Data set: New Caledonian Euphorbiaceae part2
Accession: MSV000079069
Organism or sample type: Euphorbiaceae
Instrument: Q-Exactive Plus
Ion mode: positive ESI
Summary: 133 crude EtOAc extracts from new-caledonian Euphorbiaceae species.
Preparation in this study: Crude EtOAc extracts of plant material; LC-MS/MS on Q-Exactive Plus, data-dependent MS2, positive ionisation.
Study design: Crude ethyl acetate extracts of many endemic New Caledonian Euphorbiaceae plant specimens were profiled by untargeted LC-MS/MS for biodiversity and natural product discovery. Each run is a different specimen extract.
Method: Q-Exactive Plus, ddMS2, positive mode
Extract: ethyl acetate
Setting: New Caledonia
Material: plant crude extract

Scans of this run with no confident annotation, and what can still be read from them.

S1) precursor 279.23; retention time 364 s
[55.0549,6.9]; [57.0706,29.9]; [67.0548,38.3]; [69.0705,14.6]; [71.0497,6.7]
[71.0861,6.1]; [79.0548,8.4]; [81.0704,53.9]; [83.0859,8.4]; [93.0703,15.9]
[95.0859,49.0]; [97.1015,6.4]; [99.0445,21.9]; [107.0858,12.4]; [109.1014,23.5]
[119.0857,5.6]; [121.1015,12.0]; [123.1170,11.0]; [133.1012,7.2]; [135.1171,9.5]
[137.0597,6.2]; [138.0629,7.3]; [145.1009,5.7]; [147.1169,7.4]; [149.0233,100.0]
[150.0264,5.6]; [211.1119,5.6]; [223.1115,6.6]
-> Low-mass fragments fit 147.1169 C11H15+, 133.1012 C10H13+, 119.0857 C9H11+, 97.1015 C7H13+, 83.0859 C6H11+, 79.0548 C6H7+, 71.0861 C5H11+, 71.0497 C4H7O+, 69.0705 C5H9+, 67.0548 C5H7+.

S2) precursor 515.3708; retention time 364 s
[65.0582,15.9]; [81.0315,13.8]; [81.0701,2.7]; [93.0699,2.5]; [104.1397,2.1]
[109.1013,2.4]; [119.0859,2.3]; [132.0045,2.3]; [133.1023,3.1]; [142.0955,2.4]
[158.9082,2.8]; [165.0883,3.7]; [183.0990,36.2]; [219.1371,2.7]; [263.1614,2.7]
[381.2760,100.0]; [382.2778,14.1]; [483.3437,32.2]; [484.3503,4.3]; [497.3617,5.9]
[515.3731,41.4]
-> Unassigned.

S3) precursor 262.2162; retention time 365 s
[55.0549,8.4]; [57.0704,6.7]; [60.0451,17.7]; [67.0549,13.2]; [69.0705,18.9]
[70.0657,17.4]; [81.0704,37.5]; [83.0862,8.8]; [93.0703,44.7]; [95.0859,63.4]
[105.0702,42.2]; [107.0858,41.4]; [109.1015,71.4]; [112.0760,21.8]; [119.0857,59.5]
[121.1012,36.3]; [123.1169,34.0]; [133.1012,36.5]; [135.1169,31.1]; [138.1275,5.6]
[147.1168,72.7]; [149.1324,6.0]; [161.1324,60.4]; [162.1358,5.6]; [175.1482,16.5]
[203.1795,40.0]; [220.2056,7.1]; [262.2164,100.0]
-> Low-mass fragments fit 161.1324 C12H17+, 149.1324 C11H17+, 147.1168 C11H15+, 138.1275 C9H16N+, 135.1169 C10H15+, 133.1012 C10H13+, 123.1169 C9H15+, 119.0857 C9H11+, 112.0760 C6H10NO+, 109.1015 C8H13+, 107.0858 C8H11+, 105.0702 C8H9+, 95.0859 C7H11+, 93.0703 C7H9+, 83.0862 C6H11+, 81.0704 C6H9+, 70.0657 C4H8N+, 57.0704 C4H9+.

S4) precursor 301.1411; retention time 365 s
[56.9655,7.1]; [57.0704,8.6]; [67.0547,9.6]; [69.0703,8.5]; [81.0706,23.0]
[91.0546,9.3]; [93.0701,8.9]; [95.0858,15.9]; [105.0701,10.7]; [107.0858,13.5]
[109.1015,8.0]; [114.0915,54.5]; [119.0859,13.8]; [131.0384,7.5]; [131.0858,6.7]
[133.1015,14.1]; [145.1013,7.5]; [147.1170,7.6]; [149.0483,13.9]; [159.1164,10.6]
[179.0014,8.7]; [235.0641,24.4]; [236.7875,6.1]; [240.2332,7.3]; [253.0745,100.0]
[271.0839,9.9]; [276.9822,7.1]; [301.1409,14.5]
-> Low-mass fragments fit 147.1170 C11H15+, 145.1013 C11H13+, 133.1015 C10H13+, 131.0858 C10H11+, 119.0859 C9H11+, 114.0915 C6H12NO+, 109.1015 C8H13+, 107.0858 C8H11+, 105.0701 C8H9+, 95.0858 C7H11+, 93.0701 C7H9+, 91.0546 C7H7+, 69.0703 C5H9+, 67.0547 C5H7+, 57.0704 C4H9+.

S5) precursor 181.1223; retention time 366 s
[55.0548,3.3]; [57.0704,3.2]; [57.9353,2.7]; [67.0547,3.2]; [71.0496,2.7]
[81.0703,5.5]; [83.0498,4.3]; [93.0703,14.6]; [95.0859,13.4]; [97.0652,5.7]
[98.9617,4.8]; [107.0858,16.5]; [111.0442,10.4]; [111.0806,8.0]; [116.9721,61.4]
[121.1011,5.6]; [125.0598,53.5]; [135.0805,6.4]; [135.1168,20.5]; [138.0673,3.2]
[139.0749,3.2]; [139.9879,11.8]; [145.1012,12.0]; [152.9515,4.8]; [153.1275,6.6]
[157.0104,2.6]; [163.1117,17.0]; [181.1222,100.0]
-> Low-mass fragments fit 163.1117 C11H15O+, 153.1275 C10H17O+, 135.1168 C10H15+, 135.0805 C9H11O+, 125.0598 C7H9O2+, 111.0806 C7H11O+, 111.0442 C6H7O2+, 107.0858 C8H11+, 97.0652 C6H9O+, 95.0859 C7H11+, 93.0703 C7H9+, 83.0498 C5H7O+, 81.0703 C6H9+, 67.0547 C5H7+, 57.0704 C4H9+, 55.0548 C4H7+.

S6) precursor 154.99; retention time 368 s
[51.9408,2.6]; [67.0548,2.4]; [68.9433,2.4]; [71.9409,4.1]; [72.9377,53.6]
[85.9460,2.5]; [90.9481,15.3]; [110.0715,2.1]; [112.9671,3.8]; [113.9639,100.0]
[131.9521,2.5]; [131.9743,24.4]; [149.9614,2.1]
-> Likely inorganic or metal-containing ion. Confidence 0.80.

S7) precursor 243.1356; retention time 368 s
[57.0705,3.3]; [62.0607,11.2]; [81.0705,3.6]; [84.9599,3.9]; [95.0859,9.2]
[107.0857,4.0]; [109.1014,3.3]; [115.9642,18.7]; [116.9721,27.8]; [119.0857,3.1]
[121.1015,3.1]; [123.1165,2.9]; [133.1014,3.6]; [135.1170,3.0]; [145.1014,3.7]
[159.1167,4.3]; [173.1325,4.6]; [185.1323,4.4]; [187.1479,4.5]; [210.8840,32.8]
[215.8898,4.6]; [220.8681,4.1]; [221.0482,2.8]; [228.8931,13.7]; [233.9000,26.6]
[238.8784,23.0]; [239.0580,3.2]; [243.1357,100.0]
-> Low-mass fragments fit 173.1325 C13H17+, 159.1167 C12H15+, 145.1014 C11H13+, 135.1170 C10H15+, 133.1014 C10H13+, 119.0857 C9H11+, 109.1014 C8H13+, 107.0857 C8H11+, 95.0859 C7H11+, 81.0705 C6H9+, 62.0607 C2H8NO+.

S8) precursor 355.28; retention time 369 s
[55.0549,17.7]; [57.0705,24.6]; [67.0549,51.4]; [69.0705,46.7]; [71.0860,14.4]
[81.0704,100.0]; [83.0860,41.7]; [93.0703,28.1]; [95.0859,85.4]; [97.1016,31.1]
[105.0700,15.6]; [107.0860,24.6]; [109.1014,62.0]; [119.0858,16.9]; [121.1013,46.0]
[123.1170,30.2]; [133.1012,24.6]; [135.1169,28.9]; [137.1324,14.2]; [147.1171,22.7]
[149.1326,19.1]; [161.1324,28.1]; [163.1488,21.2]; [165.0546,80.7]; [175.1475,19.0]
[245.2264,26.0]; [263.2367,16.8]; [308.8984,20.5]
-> Low-mass fragments fit 163.1488 C12H19+, 149.1326 C11H17+, 147.1171 C11H15+, 137.1324 C10H17+, 135.1169 C10H15+, 133.1012 C10H13+, 123.1170 C9H15+, 119.0858 C9H11+, 109.1014 C8H13+, 107.0860 C8H11+, 105.0700 C8H9+, 97.1016 C7H13+, 95.0859 C7H11+, 93.0703 C7H9+, 83.0860 C6H11+, 81.0704 C6H9+, 71.0860 C5H11+, 69.0705 C5H9+, 67.0549 C5H7+, 55.0549 C4H7+.

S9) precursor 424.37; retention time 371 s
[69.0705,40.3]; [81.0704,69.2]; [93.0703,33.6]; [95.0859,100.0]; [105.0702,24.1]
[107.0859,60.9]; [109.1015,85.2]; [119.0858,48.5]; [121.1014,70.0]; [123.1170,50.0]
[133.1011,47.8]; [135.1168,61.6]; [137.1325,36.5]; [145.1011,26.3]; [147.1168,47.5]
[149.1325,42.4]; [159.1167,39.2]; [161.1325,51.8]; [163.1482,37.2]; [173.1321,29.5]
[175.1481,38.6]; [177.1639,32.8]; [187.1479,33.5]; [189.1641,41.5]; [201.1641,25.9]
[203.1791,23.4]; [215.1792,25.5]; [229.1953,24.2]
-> Low-mass fragments fit 163.1482 C12H19+, 161.1325 C12H17+, 159.1167 C12H15+, 149.1325 C11H17+, 147.1168 C11H15+, 145.1011 C11H13+, 137.1325 C10H17+, 135.1168 C10H15+, 133.1011 C10H13+, 123.1170 C9H15+, 119.0858 C9H11+, 109.1015 C8H13+, 107.0859 C8H11+, 105.0702 C8H9+, 95.0859 C7H11+, 93.0703 C7H9+, 81.0704 C6H9+, 69.0705 C5H9+.

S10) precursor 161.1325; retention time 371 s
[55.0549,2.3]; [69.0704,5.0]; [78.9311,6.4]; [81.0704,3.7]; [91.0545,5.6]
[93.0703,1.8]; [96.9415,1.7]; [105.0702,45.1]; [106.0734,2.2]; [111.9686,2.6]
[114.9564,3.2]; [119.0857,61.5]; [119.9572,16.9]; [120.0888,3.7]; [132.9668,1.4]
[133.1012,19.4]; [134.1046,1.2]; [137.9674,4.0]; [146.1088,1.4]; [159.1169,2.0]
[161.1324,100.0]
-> Low-mass fragments fit 133.1012 C10H13+, 119.0857 C9H11+, 105.0702 C8H9+, 91.0545 C7H7+, 81.0704 C6H9+, 69.0704 C5H9+.

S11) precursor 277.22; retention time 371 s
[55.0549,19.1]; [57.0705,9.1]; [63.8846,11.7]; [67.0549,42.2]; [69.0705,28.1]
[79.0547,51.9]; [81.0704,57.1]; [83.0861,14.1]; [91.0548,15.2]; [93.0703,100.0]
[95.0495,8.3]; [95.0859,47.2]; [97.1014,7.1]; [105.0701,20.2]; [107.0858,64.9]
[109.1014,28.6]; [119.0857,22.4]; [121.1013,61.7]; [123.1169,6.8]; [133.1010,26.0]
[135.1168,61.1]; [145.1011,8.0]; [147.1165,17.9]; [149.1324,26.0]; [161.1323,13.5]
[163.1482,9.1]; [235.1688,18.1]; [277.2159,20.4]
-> Low-mass fragments fit 69.0705 C5H9+.

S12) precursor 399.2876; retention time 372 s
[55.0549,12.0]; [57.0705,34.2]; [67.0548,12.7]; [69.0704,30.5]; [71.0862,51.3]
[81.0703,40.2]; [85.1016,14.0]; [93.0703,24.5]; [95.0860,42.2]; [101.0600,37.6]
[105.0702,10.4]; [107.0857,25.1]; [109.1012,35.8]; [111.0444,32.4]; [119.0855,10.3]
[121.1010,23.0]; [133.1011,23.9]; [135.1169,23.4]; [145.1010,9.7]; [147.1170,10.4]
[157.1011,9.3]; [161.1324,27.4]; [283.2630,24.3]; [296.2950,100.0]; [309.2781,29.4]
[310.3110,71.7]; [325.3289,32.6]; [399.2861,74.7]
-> Low-mass fragments fit 161.1324 C12H17+, 157.1011 C12H13+, 147.1170 C11H15+, 145.1010 C11H13+, 135.1169 C10H15+, 133.1011 C10H13+, 119.0855 C9H11+, 111.0444 C6H7O2+, 109.1012 C8H13+, 107.0857 C8H11+, 105.0702 C8H9+, 101.0600 C5H9O2+, 95.0860 C7H11+, 93.0703 C7H9+, 85.1016 C6H13+, 81.0703 C6H9+, 71.0862 C5H11+, 69.0704 C5H9+, 67.0548 C5H7+, 57.0705 C4H9+, 55.0549 C4H7+.

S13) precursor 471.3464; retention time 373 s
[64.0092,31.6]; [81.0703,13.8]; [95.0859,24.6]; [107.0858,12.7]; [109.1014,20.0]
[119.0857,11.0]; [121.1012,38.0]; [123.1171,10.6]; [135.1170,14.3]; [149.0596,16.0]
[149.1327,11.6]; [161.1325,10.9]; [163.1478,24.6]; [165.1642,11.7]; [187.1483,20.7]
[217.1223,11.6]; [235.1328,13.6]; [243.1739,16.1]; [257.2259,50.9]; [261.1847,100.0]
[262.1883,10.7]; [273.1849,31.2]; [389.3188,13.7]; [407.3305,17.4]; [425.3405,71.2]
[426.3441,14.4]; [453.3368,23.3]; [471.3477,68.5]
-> Low-mass fragments fit 165.1642 C12H21+, 161.1325 C12H17+, 149.1327 C11H17+, 135.1170 C10H15+, 123.1171 C9H15+, 119.0857 C9H11+, 109.1014 C8H13+, 107.0858 C8H11+, 95.0859 C7H11+, 81.0703 C6H9+.

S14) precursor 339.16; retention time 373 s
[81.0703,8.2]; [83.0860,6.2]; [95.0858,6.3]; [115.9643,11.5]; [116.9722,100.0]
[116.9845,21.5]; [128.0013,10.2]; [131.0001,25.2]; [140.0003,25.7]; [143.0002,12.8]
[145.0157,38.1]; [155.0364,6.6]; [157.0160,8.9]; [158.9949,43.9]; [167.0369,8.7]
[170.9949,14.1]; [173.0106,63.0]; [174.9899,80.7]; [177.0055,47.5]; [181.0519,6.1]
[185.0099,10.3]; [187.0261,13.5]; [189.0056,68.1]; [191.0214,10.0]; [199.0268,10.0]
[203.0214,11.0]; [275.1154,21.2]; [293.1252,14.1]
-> Low-mass fragments fit 95.0858 C7H11+, 83.0860 C6H11+, 81.0703 C6H9+.

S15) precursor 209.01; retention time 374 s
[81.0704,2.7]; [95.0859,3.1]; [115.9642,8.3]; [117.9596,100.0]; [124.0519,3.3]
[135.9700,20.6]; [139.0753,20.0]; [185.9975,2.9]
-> Likely inorganic or metal-containing ion. Confidence 0.80.
